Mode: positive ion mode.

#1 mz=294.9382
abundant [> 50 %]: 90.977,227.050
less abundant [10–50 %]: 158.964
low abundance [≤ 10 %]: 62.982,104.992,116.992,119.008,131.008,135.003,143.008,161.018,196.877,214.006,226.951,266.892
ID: Likely salt cluster ion: C4H2O6F3Na4+. Estimated probability 0.95. Eluted at 0.3 min.

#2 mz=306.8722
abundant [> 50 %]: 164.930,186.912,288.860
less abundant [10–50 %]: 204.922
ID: Likely inorganic or metal-containing ion. Estimated probability 0.80. Eluted at 0.3 min.

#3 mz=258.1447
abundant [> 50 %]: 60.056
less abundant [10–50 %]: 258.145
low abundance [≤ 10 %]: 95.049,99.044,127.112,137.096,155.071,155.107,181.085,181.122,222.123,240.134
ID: Ion formula probably C11H20N3O4+. This scan alone may not settle the call. Estimated probability 0.81. Eluted at 0.5 min.

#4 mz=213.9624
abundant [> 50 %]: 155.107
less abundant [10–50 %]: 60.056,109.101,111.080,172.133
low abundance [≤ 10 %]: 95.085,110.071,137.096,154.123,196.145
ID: Not annotated. Eluted at 1.1 min.

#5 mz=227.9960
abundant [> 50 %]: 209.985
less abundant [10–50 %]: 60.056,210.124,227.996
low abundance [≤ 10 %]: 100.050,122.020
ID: Tentative formulas, best first: C8H6NO5S+, score 0.77. If right, neutral C8H5NO5S, [M+H]+. Neutral losses: H2O to 209.985. Eluted at 1.4 min.

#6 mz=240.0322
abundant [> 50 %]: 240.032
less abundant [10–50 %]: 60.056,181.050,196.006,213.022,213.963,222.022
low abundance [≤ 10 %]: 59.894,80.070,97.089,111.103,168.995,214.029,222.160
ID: Neutral losses: H2O to 222.022, HCN to 213.022. Eluted at 1.4 min.

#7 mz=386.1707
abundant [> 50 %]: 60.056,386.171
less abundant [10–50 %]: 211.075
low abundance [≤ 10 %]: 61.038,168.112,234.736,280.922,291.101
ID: Ion formula probably C20H24N3O5+. This scan alone may not settle the call. Estimated probability 0.71. Eluted at 2.4 min.

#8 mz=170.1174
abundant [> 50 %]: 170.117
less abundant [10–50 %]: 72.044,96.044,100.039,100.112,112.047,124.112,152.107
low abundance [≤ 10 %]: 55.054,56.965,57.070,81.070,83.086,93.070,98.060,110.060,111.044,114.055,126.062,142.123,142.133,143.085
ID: C9H16NO2+; most likely C9H15NO2 as [M+H]+. No structure assigned. Estimated probability 0.80. Eluted at 2.9 min.

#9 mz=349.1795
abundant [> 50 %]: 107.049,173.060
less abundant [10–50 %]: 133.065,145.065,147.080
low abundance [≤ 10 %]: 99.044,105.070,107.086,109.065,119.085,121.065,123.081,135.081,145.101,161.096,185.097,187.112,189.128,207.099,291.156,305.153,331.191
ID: Ion formula probably C23H25O3+. Estimated probability 0.58. Eluted at 3.7 min.

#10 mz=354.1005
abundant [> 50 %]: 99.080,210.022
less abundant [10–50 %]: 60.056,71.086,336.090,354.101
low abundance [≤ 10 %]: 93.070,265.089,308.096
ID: Tentative formulas, best first: C16H20NO6S+, score 0.57. If right, neutral C16H19NO6S, [M+H]+. Under C16H20NO6S+: assigned ions: 210.022 C9H8NO3S+, 99.080 C6H11O+. Neutral losses: H2O to 336.090. Eluted at 3.8 min.

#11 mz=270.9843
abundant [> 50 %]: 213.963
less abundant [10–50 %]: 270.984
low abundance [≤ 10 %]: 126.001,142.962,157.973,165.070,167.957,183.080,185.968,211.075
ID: Tentative formulas, best first: C9H7N2O4S2+, score 0.32. Eluted at 3.9 min.

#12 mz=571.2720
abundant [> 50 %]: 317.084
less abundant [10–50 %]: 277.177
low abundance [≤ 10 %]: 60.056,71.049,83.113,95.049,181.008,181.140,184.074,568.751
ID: Ion formula probably C26H44NaO12+. Estimated probability 0.79. Eluted at 4.0 min.

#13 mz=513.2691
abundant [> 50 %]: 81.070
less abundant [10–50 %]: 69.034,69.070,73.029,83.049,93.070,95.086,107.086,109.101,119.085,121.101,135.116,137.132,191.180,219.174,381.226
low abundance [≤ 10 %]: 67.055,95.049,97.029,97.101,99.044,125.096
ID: Ion formula probably C26H41O10+. Estimated probability 0.85. Eluted at 5.2 min.
Candidates for C26H40O10 [M+H]+, with the chance of each: Adenostemmoside G, CC1(C(=O)OC2OC(CO)C(O)C(O)C2O)CCCC2(C)C1CCC13CC4CC(OC4(CO)C1O)C23: 0.14; other: 0.86

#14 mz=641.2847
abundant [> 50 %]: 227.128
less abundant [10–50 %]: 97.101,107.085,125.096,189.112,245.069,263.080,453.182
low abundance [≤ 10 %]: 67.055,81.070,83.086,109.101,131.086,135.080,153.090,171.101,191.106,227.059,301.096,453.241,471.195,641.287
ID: Small ions: 125.096 C8H13O+, 107.085 C8H11+, 97.101 C7H13+. Eluted at 5.6 min.

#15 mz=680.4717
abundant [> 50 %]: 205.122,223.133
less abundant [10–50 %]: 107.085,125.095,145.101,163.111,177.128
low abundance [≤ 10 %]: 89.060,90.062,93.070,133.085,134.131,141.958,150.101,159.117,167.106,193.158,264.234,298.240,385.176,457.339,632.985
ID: Tentative formulas, best first: C38H66NO9+, score 0.66. If right, neutral C38H65NO9, [M+H]+. Under C38H66NO9+: fragment formulas: 223.133 C13H19O3+, 205.122 C13H17O2+, 163.111 C11H15O+, 145.101 C11H13+, 125.095 C8H13O+, 107.085 C8H11+. Eluted at 6.8 min.

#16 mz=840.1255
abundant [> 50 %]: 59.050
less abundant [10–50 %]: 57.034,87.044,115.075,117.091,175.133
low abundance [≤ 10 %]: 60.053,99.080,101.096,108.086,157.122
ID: Small ions: 117.091 C6H13O2+, 59.050 C3H7O+, 57.034 C3H5O+. Eluted at 9.8 min.

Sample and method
Source given for the study: environmental samples
Instrument: Q Exactive
Sample: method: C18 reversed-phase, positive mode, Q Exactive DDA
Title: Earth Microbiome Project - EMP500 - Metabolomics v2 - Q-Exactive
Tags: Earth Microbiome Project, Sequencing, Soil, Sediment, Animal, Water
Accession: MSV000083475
